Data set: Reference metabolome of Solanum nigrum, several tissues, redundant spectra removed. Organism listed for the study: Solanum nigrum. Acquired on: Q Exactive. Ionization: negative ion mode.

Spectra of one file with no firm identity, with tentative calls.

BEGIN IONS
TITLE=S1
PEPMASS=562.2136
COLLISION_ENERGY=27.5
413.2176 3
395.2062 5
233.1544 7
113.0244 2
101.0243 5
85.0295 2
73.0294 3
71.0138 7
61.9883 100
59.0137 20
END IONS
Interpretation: Small ions: 101.0243 C4H5O3-, 71.0138 C3H3O2-, 59.0137 C2H3O2-.

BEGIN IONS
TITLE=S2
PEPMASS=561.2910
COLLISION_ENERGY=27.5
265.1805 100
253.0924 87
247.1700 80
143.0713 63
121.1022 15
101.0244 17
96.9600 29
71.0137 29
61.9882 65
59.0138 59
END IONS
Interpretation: Main product ions: 143.0713 C7H11O3-, 71.0137 C3H3O2-, 59.0138 C2H3O2-. The ion is C27H45O12-.

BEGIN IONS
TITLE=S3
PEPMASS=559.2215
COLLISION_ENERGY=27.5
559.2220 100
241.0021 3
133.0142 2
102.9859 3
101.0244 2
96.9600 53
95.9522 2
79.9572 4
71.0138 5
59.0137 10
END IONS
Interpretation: Assigned ions: 96.9600 HO4S-, 71.0138 C3H3O2-, 59.0137 C2H3O2-. Best ion formula, uncertain: C26H39O11S-. Confidence 0.59.

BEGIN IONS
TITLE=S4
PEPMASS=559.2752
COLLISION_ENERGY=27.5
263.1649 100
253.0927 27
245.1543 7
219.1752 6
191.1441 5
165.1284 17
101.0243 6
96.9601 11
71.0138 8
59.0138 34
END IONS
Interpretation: Main product ions: 253.0927 C9H17O8-, 165.1284 C11H17O-, 59.0138 C2H3O2-. The ion is C27H43O12-.

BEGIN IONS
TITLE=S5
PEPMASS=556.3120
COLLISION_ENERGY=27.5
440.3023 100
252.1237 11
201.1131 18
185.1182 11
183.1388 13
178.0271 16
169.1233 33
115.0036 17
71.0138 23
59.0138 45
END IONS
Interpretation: Small ions: 115.0036 C4H3O4-, 71.0138 C3H3O2-, 59.0138 C2H3O2-.

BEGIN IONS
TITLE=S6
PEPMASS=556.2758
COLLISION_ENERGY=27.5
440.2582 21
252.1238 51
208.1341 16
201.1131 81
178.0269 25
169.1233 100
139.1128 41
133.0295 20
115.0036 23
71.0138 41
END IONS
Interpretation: Small ions: 139.1128 C9H15O-, 115.0036 C4H3O4-, 71.0138 C3H3O2-.

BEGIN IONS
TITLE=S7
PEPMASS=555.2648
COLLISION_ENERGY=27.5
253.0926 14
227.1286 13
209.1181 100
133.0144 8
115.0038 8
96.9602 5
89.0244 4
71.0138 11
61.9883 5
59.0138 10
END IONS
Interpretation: Small ions: 115.0038 C4H3O4-, 71.0138 C3H3O2-, 59.0138 C2H3O2-.

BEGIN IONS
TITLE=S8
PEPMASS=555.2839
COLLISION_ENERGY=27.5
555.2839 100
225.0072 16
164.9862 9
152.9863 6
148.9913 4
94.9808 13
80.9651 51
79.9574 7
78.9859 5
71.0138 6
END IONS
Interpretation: Fragment formulas: 225.0072 C6H9O7S-, 164.9862 C4H5O5S-, 152.9863 C3H5O5S-, 94.9808 CH3O3S-, 80.9651 HO3S-, 71.0138 C3H3O2-. Tentatively the lipid SQMG 16:0 (C25H48O11S, [M-H]-). Confidence 0.62.

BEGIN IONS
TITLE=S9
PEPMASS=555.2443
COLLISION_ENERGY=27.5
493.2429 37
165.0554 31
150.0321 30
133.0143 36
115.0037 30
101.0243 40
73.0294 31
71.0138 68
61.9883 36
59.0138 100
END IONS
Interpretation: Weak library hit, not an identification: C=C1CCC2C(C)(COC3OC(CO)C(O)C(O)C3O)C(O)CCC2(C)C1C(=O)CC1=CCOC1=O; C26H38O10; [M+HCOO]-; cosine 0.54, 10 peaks. Small ions: 115.0037 C4H3O4-, 101.0243 C4H5O3-, 73.0294 C3H5O2-, 71.0138 C3H3O2-, 59.0138 C2H3O2-.

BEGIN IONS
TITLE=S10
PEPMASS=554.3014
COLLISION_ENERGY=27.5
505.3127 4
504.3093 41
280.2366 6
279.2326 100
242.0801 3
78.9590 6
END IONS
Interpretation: Best ion formula, uncertain: C26H50ClNO7P-.

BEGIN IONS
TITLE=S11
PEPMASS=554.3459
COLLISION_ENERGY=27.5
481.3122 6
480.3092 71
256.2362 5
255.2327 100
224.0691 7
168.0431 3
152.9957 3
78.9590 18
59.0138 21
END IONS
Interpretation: Likely the lipid LPC 16:0 (C24H50NO7P, [M+CH3COO]-). Confidence 0.76.

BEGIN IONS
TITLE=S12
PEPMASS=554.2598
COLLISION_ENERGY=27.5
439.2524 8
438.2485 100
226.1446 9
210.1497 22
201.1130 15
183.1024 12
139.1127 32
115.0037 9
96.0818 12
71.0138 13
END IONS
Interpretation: Small ions: 139.1127 C9H15O-, 115.0037 C4H3O4-, 96.0818 C6H10N-, 71.0138 C3H3O2-.

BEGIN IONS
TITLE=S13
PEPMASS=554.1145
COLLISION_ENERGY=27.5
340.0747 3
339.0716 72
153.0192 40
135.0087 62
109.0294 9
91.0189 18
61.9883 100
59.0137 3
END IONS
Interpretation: Small ions: 109.0294 C6H5O2-.

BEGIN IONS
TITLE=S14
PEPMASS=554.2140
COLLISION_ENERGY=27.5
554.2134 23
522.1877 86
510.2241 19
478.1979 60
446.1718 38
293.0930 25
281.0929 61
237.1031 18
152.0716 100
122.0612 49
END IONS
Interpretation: Peaks explained: 293.0930 C17H13N2O3-, 152.0716 C8H10NO2-, 122.0612 C7H8NO-. Ion C28H32N3O9-, likely [M-H]- of C28H33N3O9; structure open.

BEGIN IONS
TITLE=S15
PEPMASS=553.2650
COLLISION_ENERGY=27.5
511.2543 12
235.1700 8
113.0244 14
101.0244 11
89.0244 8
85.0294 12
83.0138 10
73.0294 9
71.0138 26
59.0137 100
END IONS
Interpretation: Ion C28H41O11-, likely [M-H]- of C28H42O11; structure open. Confidence 0.90.

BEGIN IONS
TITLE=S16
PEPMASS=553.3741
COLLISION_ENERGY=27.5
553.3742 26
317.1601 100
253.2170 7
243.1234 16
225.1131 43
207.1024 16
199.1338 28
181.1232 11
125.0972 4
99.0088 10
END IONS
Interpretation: The ion is C31H53O8-.

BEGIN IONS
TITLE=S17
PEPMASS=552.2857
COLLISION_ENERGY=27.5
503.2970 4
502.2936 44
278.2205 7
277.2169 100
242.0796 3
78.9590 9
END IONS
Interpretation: Best ion formula, uncertain: C26H48ClNO7P-.

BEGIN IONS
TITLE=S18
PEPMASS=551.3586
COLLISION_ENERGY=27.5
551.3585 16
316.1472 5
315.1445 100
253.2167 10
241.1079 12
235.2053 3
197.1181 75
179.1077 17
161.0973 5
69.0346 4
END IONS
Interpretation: Fragments: 241.1079 C12H17O5-, 197.1181 C11H17O3-, 179.1077 C11H15O2-, 161.0973 C11H13O-. The ion is C31H51O8-.

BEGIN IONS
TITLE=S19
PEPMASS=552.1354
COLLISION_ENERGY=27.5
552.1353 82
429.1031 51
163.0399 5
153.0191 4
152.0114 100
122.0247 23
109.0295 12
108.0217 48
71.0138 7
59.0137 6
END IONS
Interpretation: Best ion formula, uncertain: C24H26NO14-. Confidence 0.51.

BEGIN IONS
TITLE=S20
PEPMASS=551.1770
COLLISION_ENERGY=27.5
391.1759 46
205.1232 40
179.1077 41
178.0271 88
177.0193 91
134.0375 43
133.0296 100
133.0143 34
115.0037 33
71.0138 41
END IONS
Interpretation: Small ions: 115.0037 C4H3O4-, 71.0138 C3H3O2-.

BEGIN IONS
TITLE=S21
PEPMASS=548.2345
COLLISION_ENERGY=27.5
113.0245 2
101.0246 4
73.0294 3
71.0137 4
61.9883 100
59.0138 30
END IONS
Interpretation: Fragment formulas: 71.0137 C3H3O2-, 59.0138 C2H3O2-. Best ion formula, uncertain: C24H38NO13-. Confidence 0.57.

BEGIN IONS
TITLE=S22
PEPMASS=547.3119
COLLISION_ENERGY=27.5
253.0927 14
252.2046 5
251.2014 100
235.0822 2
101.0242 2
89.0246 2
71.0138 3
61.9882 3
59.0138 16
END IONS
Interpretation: Main product ions: 251.2014 C16H27O2-, 59.0138 C2H3O2-. Best ion formula, uncertain: C27H47O11-. Confidence 0.72.

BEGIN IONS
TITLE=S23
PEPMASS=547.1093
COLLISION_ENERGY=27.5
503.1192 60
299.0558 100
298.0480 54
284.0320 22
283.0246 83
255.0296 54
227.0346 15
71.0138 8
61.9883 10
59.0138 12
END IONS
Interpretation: Fragments: 503.1192 C24H23O12-, 71.0138 C3H3O2-, 59.0138 C2H3O2-. Ion C25H23O14-, likely [M-H]- of C25H24O14; structure open.

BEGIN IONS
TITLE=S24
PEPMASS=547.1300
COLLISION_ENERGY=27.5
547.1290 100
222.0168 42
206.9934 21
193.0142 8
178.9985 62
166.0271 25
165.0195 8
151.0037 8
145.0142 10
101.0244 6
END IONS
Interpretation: Fragment formulas: 193.0142 C9H5O5-, 165.0195 C8H5O4-, 145.0142 C5H5O5-, 101.0244 C4H5O3-. Ion C22H27O16-, likely [M-H]- of C22H28O16; structure open. Confidence 0.76.

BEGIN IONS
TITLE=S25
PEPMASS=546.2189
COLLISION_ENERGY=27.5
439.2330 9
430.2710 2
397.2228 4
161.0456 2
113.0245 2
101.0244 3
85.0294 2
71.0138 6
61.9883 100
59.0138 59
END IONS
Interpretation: Main product ions: 71.0138 C3H3O2-, 59.0138 C2H3O2-. Best ion formula, uncertain: C24H36NO13-. Confidence 0.66.

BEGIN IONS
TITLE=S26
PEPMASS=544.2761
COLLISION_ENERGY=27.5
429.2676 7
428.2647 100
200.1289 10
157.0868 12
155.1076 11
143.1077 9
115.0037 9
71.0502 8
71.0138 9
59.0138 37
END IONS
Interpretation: Assigned ions: 157.0868 C8H13O3-, 59.0138 C2H3O2-. Best ion formula, uncertain: C26H42NO11-.

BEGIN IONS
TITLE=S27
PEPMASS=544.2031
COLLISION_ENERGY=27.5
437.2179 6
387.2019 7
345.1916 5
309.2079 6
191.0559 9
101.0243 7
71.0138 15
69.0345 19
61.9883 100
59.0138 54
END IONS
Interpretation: Peaks explained: 437.2179 C23H33O8-, 191.0559 C7H11O6-, 101.0243 C4H5O3-, 71.0138 C3H3O2-, 69.0345 C4H5O-, 59.0138 C2H3O2-. Best ion formula, uncertain: C24H34NO13-. Confidence 0.58.

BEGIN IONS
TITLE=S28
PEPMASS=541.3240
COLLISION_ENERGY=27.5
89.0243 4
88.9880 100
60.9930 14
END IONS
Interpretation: Tentative formulas, best first: C25H49O12- (score 0.55, explains 100%). Under C25H49O12-: peaks explained: 88.9880 C2HO4-, 60.9930 CHO3-.

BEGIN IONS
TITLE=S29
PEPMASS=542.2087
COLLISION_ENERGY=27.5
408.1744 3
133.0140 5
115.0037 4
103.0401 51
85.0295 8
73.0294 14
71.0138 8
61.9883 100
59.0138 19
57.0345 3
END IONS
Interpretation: Tentative formulas, best first: C21H36NO15- (score 0.87, explains 87%); C34H28N3O4- (score 0.10, explains 89%). Small ions: 103.0401 C4H7O3-, 85.0295 C4H5O2-, 73.0294 C3H5O2-, 71.0138 C3H3O2-, 59.0138 C2H3O2-.

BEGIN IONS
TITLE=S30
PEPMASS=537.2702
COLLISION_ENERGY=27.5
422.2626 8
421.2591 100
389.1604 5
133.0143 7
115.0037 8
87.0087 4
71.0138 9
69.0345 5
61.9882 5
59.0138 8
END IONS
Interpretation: Small ions: 115.0037 C4H3O4-, 71.0138 C3H3O2-, 59.0138 C2H3O2-.

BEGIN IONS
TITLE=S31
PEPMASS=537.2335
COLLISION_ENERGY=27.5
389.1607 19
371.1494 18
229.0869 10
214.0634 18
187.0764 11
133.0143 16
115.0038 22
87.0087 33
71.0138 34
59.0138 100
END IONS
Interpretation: Fragments: 115.0038 C4H3O4-, 87.0087 C3H3O3-, 71.0138 C3H3O2-, 59.0138 C2H3O2-. Best ion formula, uncertain: C27H37O11-. Confidence 0.83.

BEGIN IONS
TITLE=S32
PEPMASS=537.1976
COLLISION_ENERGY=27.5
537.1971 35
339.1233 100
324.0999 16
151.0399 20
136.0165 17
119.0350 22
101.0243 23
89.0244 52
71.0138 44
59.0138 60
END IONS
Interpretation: Main product ions: 101.0243 C4H5O3-, 89.0244 C3H5O3-, 71.0138 C3H3O2-, 59.0138 C2H3O2-. Ion C26H33O12-, likely [M-H]- of C26H34O12; structure open. Confidence 0.99.

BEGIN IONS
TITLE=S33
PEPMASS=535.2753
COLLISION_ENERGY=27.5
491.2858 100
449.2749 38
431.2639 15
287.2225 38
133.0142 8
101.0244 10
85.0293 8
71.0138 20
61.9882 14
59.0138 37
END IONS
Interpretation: Peaks explained: 133.0142 C4H5O5-, 101.0244 C4H5O3-, 85.0293 C4H5O2-, 71.0138 C3H3O2-, 59.0138 C2H3O2-. The ion is C25H43O12-.

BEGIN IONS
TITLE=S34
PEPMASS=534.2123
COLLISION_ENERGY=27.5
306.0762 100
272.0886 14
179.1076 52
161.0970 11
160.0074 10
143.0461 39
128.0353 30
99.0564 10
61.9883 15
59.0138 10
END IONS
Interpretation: The ion is C22H36N3O10S-. Confidence 0.96.
